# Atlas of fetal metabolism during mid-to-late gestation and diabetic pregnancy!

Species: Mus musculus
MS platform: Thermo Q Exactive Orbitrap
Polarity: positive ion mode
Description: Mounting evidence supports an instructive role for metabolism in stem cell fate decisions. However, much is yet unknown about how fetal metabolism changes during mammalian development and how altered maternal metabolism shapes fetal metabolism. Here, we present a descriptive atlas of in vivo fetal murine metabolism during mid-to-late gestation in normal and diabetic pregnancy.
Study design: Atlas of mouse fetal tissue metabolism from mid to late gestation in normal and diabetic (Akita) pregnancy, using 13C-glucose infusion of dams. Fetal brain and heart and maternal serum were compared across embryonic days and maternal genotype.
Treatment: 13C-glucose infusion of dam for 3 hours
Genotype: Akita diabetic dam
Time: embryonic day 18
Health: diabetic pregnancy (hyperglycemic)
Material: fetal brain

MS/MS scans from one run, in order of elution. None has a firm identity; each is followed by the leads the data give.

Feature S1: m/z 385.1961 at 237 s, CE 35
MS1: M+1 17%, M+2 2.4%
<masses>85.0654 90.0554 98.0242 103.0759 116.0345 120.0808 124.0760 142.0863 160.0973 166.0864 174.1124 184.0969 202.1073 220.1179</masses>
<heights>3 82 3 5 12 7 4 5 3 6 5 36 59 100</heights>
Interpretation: Tentative composition C18H29N2O7+. Confidence 0.85.

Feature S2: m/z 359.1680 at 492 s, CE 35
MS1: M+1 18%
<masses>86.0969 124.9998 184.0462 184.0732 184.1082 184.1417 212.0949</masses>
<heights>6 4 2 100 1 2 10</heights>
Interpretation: Low-mass fragments fit 86.0969 C5H12N+. Ranked ion formulas (unconfirmed): C16H24N4NaO4+ (score 0.09, explains 100%). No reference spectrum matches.

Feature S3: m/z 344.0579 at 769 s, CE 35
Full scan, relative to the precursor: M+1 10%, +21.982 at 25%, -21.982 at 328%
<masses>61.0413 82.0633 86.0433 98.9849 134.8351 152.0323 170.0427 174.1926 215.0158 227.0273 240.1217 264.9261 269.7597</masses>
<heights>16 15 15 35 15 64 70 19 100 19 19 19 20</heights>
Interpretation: Mass differences fit C5H7NO3 to 215.0158. Tentative composition C11H15NNaO10+. Class: Carboxylic acids and derivatives. Confidence 0.57.

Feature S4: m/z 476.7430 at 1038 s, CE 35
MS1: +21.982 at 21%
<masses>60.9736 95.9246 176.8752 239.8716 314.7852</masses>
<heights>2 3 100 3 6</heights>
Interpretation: Reads as inorganic or metal-containing ion. Confidence 0.65.
